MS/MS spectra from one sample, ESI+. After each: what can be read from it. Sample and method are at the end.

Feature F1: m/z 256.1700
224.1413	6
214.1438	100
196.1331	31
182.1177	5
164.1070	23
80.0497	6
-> Small ions: 164.1070 C10H14NO+, 80.0497 C5H6N+. tR 3.7 min.

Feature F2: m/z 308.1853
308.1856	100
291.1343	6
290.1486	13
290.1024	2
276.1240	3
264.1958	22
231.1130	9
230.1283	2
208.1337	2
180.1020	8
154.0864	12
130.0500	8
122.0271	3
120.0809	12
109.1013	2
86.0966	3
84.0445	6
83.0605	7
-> Precursor loses CO2 to 264.1958. Tentative composition C17H26NO4+. This scan alone may not settle the call. (p = 0.80). tR 3.8 min.

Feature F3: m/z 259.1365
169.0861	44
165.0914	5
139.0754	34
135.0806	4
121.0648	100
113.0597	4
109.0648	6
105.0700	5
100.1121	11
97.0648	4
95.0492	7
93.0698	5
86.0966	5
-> Small ions: 169.0861 C9H13O3+, 139.0754 C8H11O2+, 109.0648 C7H9O+, 95.0492 C6H7O+. tR 3.8 min.

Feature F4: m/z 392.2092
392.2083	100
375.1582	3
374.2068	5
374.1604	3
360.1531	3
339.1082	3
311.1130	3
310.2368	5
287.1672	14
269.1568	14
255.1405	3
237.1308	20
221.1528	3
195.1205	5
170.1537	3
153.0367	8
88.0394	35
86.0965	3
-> Small ions: 170.1537 C10H20NO+, 88.0394 C3H6NO2+, 86.0965 C5H12N+. tR 3.8 min.

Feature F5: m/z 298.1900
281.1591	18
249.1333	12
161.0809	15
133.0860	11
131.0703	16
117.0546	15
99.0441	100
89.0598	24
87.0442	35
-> Small ions: 133.0860 C6H13O3+, 89.0598 C4H9O2+, 87.0442 C4H7O2+. Often a marker: 89.0598 (polyethylene glycol unit); isomers are possible. tR 3.8 min.

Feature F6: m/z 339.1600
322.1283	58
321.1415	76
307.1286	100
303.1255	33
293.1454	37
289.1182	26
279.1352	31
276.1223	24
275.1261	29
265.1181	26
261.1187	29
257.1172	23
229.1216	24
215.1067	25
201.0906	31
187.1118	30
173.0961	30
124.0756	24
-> Probably not a sample metabolite as such: calcium adduct ion, CaC15H27N2O4+. (p = 0.58). tR 3.8 min.

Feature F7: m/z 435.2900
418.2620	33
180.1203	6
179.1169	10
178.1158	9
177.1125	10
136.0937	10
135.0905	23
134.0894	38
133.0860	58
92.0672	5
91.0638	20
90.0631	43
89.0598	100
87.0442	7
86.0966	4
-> Small ions: 133.0860 C6H13O3+, 89.0598 C4H9O2+, 87.0442 C4H7O2+. Often a marker: 133.0860 (polyethylene glycol unit), 89.0598 (polyethylene glycol unit); isomers are possible. tR 3.8 min.

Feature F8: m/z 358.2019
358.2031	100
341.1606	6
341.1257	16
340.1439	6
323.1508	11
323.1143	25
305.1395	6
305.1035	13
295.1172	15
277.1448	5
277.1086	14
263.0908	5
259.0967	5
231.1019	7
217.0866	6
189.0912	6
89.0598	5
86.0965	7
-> Small ions: 89.0598 C4H9O2+, 86.0965 C5H12N+. Often a marker: 89.0598 (polyethylene glycol unit), 86.0965 (leucine or isoleucine immonium); isomers are possible. tR 3.9 min.

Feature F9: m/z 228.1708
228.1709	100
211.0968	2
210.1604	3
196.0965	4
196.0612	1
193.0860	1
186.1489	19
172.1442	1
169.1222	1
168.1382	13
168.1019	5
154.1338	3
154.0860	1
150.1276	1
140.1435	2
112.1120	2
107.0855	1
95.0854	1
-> Precursor loses H2O to 210.1604. Ion C11H22N3O2+, likely [M+H]+ of C11H21N3O2; structure open. (p = 0.82). tR 3.9 min.

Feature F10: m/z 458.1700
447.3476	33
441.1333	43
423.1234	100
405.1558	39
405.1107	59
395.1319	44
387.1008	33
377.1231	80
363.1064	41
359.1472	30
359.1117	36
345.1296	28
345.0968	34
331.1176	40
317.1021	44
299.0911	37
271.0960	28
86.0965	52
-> Small ions: 86.0965 C5H12N+. Often a marker: 86.0965 (leucine or isoleucine immonium); isomers are possible. tR 3.9 min.

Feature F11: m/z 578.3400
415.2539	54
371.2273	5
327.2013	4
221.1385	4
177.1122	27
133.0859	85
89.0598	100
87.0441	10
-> Tentative composition C24H52NO14+. Likely class: Organooxygen compounds. (p = 0.85). tR 4.0 min.

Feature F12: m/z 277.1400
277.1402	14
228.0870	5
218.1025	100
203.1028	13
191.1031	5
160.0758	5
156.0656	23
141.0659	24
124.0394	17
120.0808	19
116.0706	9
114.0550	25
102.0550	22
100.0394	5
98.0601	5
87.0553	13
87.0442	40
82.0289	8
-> Small ions: 156.0656 C7H10NO3+, 141.0659 C6H9N2O2+, 114.0550 C5H8NO2+, 102.0550 C4H8NO2+, 87.0442 C4H7O2+. Ranked ion formulas (unconfirmed): C11H21N2O6+ (100% of fragment height). tR 4.0 min.

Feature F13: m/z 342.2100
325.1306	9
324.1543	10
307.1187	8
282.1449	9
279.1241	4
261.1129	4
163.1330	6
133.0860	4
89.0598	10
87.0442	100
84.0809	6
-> Small ions: 163.1330 C8H19O3+, 89.0598 C4H9O2+, 87.0442 C4H7O2+, 84.0809 C5H10N+. Ranked ion formulas (unconfirmed): C18H32NO3S+ (45% of fragment height). tR 4.0 min.

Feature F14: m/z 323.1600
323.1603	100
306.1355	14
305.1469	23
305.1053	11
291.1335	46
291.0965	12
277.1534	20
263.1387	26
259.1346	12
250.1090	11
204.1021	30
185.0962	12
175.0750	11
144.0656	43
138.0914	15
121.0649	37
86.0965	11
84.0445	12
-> Precursor loses CH4O to 291.1335, CH2O2 to 277.1534, C2H4O2 to 263.1387. Ion C16H23N2O5+, likely [M+H]+ of C16H22N2O5; structure open. (p = 0.73). tR 4.1 min.

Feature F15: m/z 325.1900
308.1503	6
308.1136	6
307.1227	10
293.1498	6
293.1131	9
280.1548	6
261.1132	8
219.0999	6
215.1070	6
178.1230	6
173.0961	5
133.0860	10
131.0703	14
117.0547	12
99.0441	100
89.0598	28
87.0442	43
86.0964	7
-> Small ions: 131.0703 C6H11O3+, 117.0547 C5H9O3+, 99.0441 C5H7O2+, 89.0598 C4H9O2+, 87.0442 C4H7O2+. Often a marker: 89.0598 (polyethylene glycol unit); isomers are possible. tR 4.2 min.

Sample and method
Source given for the study: environmental samples
Mass spectrometer: Q Exactive
Sample: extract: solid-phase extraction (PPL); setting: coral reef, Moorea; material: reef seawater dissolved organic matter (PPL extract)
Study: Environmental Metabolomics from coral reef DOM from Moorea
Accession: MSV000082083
